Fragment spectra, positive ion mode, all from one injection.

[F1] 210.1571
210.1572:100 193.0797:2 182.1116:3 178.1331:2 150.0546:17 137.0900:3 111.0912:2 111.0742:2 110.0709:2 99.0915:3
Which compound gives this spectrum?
The ion is C9H21N3NaO+. Another ion of the same compound would help confirm this. Retention time: 0.8 min.

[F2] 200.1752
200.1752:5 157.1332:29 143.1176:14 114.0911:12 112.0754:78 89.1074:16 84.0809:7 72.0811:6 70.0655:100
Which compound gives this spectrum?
Likely formula C10H21N3O ([M+H]+, ion C10H22N3O+). Estimated probability 0.72. Retention time: 0.9 min.
Assigned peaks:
200.1752 C10H22N3O+ (precursor)
157.1332 C8H17N2O+ (loss of C2H5N)
143.1176 C7H15N2O+ (loss of C3H7N)
114.0911 C6H12NO+ (loss of C4H10N2)
112.0754 C6H10NO+ (loss of C4H12N2)
89.1074 C4H13N2+
84.0809 C5H10N+
72.0811 C4H10N+
70.0655 C4H8N+

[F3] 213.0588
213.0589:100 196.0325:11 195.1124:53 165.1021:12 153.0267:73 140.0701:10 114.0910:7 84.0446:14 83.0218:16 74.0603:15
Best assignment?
Mass differences fit NH3 to 196.0325. Retention time: 0.9 min.

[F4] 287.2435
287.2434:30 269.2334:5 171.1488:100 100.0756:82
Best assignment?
[M+H]+ of C14H30N4O2, probably N1,N12-Diacetylspermine, CC(=O)NCCCNCCCCNCCCNC(C)=O. Estimated probability 0.73. Retention time: 0.9 min.
Assigned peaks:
287.2434 C14H31N4O2+ (precursor)
269.2334 C14H29N4O+ (loss of H2O)
171.1488 C9H19N2O+ from *CCCCNCCCNC(C)=O
100.0756 C5H10NO+ from *CCCNC(C)=O
Candidates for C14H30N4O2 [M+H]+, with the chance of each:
N1,N12-Diacetylspermine, CC(=O)NCCCNCCCCNCCCNC(C)=O, p=0.73
none of these, p=0.27

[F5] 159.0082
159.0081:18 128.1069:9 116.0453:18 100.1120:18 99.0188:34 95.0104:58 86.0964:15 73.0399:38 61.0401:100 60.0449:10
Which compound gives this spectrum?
Low-mass fragments fit 99.0188 C3H3N2O2+. Retention time: 0.9 min.

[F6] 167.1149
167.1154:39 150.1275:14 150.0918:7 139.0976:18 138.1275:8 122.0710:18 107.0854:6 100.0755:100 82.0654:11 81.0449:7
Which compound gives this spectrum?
Low-mass fragments fit 139.0976 C6H11N4+, 122.0710 C6H8N3+, 100.0755 C5H10NO+. Candidate ion formulas, none certain: C7H16N2NaO+ 0.10. Retention time: 0.9 min.

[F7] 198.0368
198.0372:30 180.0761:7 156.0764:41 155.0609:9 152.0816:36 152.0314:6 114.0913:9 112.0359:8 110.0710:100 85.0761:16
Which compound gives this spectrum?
Unassigned. Retention time: 0.9 min.

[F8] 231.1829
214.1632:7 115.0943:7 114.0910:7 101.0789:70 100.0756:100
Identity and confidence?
Low-mass fragments fit 114.0910 C6H12NO+, 100.0756 C5H10NO+. Retention time: 1.0 min.

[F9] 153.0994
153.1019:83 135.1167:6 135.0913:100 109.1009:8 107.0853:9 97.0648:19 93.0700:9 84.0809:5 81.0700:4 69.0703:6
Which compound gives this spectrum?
Unknown. Retention time: 1.0 min.

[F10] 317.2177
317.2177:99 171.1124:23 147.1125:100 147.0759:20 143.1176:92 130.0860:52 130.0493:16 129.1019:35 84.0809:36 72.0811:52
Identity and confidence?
Tentatively alanylvalyllysine, CC(N)C(=O)NC(C(=O)NC(CCCCN)C(=O)O)C(C)C or a related isomer (C14H28N4O4, [M+H]+). Estimated probability 0.50. Retention time: 1.1 min.
Assigned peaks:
317.2177 C14H29N4O4+ (precursor)
171.1124 C8H15N2O2+
147.1125 C6H15N2O2+
147.0759 C5H11N2O3+
143.1176 C7H15N2O+
130.0860 C6H12NO2+
130.0493 C5H8NO3+
129.1019 C6H13N2O+
84.0809 C5H10N+
72.0811 C4H10N+
Candidates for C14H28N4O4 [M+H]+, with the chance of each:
alanylvalyllysine, CC(N)C(=O)NC(C(=O)NC(CCCCN)C(=O)O)C(C)C, p=0.27
none of these, p=0.73

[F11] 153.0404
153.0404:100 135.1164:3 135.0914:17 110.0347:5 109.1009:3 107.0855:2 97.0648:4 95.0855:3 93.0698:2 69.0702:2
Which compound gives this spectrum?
Mass differences fit HNCO to 110.0347. Low-mass fragments fit 110.0347 C4H4N3O+. Retention time: 1.1 min.

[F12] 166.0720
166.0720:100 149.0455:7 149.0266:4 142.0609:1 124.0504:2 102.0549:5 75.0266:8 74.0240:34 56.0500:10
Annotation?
Likely formula C6H7N5O ([M+H]+, ion C6H8N5O+). Retention time: 1.2 min.

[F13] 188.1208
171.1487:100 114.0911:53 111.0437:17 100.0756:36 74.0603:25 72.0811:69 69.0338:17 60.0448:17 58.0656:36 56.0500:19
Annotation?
Low-mass fragments fit 72.0811 C4H10N+. Retention time: 1.2 min.

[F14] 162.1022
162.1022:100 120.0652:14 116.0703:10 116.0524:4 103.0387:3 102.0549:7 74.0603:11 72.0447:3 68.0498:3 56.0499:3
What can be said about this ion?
Low-mass fragments fit 68.0498 C4H6N+. Retention time: 1.2 min.

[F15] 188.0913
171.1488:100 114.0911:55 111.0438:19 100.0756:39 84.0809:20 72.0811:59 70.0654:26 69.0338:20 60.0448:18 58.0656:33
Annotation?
The ion is C8H14NO4+. Estimated probability 0.99. Retention time: 1.2 min.
Assigned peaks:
114.0911 C6H12NO+ (loss of C2H2O3)
111.0438 C6H7O2+ (loss of C2H7NO2)
100.0756 C5H10NO+ (loss of C3H4O3)
84.0809 C5H10N+
72.0811 C4H10N+
70.0654 C4H8N+
69.0338 C4H5O+
60.0448 C2H6NO+
58.0656 C3H8N+

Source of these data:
Study design: Untargeted comparative metabolomics of C. elegans wild type and hacl-1 alpha-oxidation mutants, including citronellic acid supplementation and cyclopropane-lipid-deficient bacterial diet. These runs are pooled samples used for MS/MS acquisition.
Sample: method: positive ionization, MS/MS, C18 HPLC-HRMS; run type: pooled QC
Data set: Comparative metabolomics with Metaboseek reveals functions of peroxisomal alpha-oxidation in C. elegans
